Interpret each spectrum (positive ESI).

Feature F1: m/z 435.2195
[71.0494,3][C4H7O+] [87.0442,1][C4H7O2+] [89.0597,16][C4H9O2+] [90.0631,1] [90.9768,1] [103.0388,1][C4H7O3+] [107.0857,1][C8H11+] [109.0048,1] [113.0596,10][C6H9O2+] [128.8869,1] [133.0856,6] [135.0108,1] [135.0203,1] [153.0316,1] [166.0904,1] [177.1128,1][C8H17O4+] [188.1034,1] [195.0326,1] [230.9085,1] [257.8484,1] [338.8710,1] [345.1505,1][C14H26NaO8+] [356.8806,1] [366.8651,3] [375.1604,11] [384.8777,1] [412.8677,1] [435.2221,100][C18H36NaO10+ precursor]
Call: Ion formula probably C18H36NaO10+. This scan alone may not settle the call. Observed at 3.0 min.
Chance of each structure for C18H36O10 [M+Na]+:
  21% CCOC(=O)COCCOCCOCCOCCOCCOCCOCCO
  9% COC(=O)CCOCCOCCOCCOCCOCCOCCOCCO
  70% something else

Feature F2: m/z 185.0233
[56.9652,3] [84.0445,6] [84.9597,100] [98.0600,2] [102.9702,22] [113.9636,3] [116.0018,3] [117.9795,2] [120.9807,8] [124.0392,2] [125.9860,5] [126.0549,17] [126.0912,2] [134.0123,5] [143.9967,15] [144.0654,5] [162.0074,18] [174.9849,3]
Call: Reads as calcium adduct ion (CaC5H9N2O3+). Observed at 3.0 min.

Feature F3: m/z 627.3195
[217.1041,1][C8H18NaO5+] [231.0837,1][C8H16NaO6+] [261.1316,1][C10H22NaO6+] [275.1103,2][C10H20NaO7+] [305.1566,2][C12H26NaO7+] [319.1359,2][C12H24NaO8+] [349.1830,1][C14H30NaO8+] [363.1625,2][C14H28NaO9+] [375.1998,1][C16H32NaO8+] [393.2102,1] [407.1904,1][C16H32NaO10+] [419.2253,1][C18H36NaO9+] [451.2147,1][C18H36NaO11+] [463.2517,1][C20H40NaO10+] [569.3143,12] [570.3185,1] [627.3199,100][C26H52NaO15+ precursor]
Call: Ion formula probably C26H52NaO15+. This scan alone may not settle the call. Observed at 3.0 min.

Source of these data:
Organism: Homo sapiens
MS platform: Q Exactive
Study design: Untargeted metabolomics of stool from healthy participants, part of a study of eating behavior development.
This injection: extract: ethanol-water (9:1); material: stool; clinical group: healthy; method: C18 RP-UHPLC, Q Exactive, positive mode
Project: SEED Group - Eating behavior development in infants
